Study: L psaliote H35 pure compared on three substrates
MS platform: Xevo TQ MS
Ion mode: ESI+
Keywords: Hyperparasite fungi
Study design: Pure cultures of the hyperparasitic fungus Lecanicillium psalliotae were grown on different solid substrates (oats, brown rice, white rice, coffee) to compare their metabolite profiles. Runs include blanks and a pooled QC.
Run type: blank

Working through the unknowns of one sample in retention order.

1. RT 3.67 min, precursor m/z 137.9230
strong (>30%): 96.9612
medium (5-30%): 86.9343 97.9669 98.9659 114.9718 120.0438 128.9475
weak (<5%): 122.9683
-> Likely inorganic or metal-containing ion.

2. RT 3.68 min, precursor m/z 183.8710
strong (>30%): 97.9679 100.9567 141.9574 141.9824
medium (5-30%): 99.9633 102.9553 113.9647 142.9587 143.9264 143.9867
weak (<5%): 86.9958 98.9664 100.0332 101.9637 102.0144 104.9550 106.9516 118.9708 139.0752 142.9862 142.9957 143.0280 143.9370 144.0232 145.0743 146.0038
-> Likely inorganic or metal-containing ion.

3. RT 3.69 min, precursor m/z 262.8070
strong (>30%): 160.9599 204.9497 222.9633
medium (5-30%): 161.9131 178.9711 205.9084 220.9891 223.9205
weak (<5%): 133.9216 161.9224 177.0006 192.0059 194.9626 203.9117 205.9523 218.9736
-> Likely inorganic or metal-containing ion.

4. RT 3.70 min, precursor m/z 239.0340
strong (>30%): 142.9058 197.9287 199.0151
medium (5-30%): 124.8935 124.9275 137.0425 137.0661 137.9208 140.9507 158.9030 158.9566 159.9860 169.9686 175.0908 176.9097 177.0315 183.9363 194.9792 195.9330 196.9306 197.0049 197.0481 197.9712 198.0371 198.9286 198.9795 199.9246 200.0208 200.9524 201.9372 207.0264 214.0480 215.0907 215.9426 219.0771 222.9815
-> Likely inorganic or metal-containing ion.

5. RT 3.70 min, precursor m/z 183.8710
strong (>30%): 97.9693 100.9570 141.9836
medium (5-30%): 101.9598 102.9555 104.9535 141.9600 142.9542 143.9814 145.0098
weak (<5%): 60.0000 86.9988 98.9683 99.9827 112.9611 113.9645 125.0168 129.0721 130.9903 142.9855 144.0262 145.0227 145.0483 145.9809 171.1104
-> Likely inorganic or metal-containing ion.

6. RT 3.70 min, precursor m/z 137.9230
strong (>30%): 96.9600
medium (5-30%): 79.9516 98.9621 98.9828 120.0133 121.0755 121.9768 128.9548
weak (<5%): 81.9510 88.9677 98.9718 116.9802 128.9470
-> Likely inorganic or metal-containing ion.

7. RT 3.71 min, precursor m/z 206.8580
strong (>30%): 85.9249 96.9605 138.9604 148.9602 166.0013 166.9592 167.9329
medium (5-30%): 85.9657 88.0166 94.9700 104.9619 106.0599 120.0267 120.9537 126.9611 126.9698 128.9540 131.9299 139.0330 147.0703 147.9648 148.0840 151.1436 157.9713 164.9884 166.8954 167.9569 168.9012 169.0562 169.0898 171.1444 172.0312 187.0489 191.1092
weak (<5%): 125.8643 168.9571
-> Likely inorganic or metal-containing ion.

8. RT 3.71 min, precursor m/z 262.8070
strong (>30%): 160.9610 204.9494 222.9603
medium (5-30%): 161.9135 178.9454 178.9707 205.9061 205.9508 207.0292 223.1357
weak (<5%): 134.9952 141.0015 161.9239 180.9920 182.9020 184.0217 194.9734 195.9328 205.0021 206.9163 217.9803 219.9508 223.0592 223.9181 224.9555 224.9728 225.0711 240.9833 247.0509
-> Likely inorganic or metal-containing ion.

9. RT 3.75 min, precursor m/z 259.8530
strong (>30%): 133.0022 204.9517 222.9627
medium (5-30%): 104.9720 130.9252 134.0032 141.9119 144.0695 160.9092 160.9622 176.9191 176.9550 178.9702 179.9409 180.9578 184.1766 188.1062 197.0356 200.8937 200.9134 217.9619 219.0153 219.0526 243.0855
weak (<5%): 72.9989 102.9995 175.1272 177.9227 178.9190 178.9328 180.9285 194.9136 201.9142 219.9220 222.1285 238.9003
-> Likely inorganic or metal-containing ion.

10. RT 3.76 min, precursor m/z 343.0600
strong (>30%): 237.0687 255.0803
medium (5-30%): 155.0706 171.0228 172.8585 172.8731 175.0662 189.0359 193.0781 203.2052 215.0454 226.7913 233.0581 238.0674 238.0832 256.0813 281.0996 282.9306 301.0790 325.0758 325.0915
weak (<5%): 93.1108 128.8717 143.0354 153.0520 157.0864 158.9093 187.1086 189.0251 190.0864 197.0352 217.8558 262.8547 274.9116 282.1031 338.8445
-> Tentative formulas, best first: C13H15N2O7S+ 0.41.

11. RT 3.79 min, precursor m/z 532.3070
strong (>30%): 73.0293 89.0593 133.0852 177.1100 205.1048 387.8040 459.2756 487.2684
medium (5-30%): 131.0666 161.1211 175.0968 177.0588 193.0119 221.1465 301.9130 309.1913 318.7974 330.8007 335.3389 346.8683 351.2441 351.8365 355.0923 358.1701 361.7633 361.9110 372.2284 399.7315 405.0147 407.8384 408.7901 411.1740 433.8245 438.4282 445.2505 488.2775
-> Unassigned.

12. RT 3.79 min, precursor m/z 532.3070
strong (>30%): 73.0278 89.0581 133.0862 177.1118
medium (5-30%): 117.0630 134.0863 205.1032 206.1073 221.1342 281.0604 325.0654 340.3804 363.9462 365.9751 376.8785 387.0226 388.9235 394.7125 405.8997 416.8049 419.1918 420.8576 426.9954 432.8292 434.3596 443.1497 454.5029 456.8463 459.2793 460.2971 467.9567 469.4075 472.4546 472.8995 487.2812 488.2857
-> No confident match or formula.

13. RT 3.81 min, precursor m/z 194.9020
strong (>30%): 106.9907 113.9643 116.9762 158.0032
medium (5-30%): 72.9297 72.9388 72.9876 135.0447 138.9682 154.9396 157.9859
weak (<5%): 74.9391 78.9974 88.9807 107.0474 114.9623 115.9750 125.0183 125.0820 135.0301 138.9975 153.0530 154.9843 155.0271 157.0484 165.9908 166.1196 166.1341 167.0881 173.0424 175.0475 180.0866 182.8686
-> Likely inorganic or metal-containing ion.

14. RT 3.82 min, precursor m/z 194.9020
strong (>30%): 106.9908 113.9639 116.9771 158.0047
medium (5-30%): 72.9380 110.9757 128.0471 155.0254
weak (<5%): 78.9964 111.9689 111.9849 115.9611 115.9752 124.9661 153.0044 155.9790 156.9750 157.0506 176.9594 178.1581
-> Likely inorganic or metal-containing ion.

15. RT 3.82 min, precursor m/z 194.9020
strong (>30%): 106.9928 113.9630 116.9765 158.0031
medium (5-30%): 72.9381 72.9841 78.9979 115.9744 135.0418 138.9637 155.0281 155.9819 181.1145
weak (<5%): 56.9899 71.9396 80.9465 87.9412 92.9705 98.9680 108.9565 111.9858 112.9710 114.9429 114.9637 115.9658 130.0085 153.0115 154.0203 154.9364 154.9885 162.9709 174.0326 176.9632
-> Likely inorganic or metal-containing ion.
